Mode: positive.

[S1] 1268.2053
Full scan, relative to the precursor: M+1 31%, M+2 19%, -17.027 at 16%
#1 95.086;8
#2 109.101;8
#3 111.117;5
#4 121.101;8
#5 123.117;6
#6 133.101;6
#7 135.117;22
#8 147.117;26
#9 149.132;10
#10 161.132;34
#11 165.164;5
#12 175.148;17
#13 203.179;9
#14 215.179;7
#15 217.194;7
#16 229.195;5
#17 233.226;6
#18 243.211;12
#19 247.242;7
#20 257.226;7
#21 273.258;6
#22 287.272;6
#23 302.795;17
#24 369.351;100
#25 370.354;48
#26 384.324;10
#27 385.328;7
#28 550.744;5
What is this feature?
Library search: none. No confident formula. Observed at 1310 s. CE 30.

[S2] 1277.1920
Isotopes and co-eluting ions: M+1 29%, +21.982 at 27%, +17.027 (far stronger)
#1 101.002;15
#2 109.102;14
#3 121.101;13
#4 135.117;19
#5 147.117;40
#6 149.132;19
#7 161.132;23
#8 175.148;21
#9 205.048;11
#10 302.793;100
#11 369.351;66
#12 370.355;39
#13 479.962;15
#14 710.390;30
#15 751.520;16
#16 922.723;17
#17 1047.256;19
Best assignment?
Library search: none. No confident formula. Observed at 1310 s. CE 30.

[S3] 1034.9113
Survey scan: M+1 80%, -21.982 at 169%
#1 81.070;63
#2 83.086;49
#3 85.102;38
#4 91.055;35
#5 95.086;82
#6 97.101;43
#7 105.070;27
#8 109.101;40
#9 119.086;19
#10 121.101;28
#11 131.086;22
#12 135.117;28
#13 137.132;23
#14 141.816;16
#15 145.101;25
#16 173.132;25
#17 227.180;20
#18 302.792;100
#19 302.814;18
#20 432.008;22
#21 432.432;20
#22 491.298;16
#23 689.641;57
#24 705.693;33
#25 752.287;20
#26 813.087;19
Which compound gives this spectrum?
Ion formula C67H120NO6+; adduct and structure open. This scan alone may not settle the call. (p = 0.98). Observed at 1312 s. CE 30.
Assigned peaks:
- 705.693: C50H89O+
- 227.180: C17H23+
- 173.132: C13H17+
- 145.101: C11H13+
- 137.132: C10H17+
- 135.117: C10H15+
- 131.086: C10H11+
- 121.101: C9H13+
- 119.086: C9H11+
- 109.101: C8H13+
- 105.070: C8H9+
- 97.101: C7H13+
- 95.086: C7H11+
- 91.055: C7H7+
- 85.102: C6H13+
- 83.086: C6H11+
- 81.070: C6H9+

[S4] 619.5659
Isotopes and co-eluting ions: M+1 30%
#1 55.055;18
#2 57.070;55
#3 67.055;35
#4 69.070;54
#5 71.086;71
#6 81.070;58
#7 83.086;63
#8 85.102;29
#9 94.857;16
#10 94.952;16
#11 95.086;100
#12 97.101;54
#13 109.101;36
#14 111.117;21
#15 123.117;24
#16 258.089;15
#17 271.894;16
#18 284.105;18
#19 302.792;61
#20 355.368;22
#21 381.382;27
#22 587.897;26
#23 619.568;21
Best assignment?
Likely formula C40H76O5 ([M+H-H2O]+, ion C40H75O4+). (p = 0.89). Observed at 1310 s. CE 30.
Assigned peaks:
- 619.568: C40H75O4+ precursor
- 123.117: C9H15+
- 111.117: C8H15+
- 109.101: C8H13+
- 97.101: C7H13+
- 95.086: C7H11+
- 85.102: C6H13+
- 83.086: C6H11+
- 81.070: C6H9+
- 71.086: C5H11+
- 69.070: C5H9+
- 67.055: C5H7+
- 57.070: C4H9+
- 55.055: C4H7+

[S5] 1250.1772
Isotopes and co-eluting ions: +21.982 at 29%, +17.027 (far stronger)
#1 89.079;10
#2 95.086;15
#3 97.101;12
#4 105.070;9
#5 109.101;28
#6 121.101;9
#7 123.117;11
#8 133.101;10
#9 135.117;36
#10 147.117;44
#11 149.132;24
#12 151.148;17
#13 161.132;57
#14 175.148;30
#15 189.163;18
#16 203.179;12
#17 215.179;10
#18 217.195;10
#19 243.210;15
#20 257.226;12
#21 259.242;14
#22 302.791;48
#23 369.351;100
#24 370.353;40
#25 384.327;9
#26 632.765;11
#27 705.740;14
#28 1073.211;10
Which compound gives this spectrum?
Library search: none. No confident formula. Observed at 1311 s. CE 30.

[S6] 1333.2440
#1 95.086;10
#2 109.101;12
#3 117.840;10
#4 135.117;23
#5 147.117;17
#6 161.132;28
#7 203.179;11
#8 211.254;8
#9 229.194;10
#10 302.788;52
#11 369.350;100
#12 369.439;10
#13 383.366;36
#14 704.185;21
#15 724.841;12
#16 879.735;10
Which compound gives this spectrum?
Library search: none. No confident formula. The spectrum may be mixed. Observed at 1310 s. CE 30.

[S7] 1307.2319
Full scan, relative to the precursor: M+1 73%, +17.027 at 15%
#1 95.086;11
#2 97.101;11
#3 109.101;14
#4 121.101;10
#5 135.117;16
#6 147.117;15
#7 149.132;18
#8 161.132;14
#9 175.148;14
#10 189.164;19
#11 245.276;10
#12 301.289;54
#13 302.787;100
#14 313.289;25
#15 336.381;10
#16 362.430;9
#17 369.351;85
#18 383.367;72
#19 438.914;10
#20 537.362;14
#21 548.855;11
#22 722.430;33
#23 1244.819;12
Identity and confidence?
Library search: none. No confident formula. Observed at 1311 s. CE 30.

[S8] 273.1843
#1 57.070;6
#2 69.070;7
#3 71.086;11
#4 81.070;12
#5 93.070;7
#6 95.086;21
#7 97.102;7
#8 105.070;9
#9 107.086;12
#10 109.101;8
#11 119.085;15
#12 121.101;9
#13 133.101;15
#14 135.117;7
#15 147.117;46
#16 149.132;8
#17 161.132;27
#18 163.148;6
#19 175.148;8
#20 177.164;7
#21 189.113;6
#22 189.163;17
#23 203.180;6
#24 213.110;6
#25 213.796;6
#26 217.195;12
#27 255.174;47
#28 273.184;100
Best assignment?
Ion formula C18H25O2+; adduct and structure open. (p = 0.90) The spectrum may be mixed. Observed at 1310 s. CE 30.
Assigned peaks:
- 273.184: C18H25O2+ precursor
- 217.195: C16H25+
- 203.180: C15H23+
- 189.163: C14H21+
- 177.164: C13H21+
- 175.148: C13H19+
- 163.148: C12H19+
- 161.132: C12H17+
- 149.132: C11H17+
- 147.117: C11H15+
- 135.117: C10H15+
- 133.101: C10H13+
- 121.101: C9H13+
- 119.085: C9H11+
- 109.101: C8H13+
- 107.086: C8H11+
- 105.070: C8H9+
- 97.102: C7H13+
- 95.086: C7H11+
- 93.070: C7H9+
- 81.070: C6H9+
- 71.086: C5H11+
- 69.070: C5H9+
- 57.070: C4H9+

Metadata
MS platform: Thermo Q Exactive HF-X Orbitrap
Preparation in this study: Cells treated 24 h, MTBE/methanol lipid extraction with SPLASH LIPIDOMIX internal standard; reversed phase C30 LC, Q Exactive HF-X, polarity switching, MS 200-1400 m/z.
Method: data-dependent MS2, positive mode
Run type: pooled QC
Run details: chromatography: Reversed phase; Thermo Accucore C30 (150 x 2.1mm,2.6um); material: Hep3B Cells
Data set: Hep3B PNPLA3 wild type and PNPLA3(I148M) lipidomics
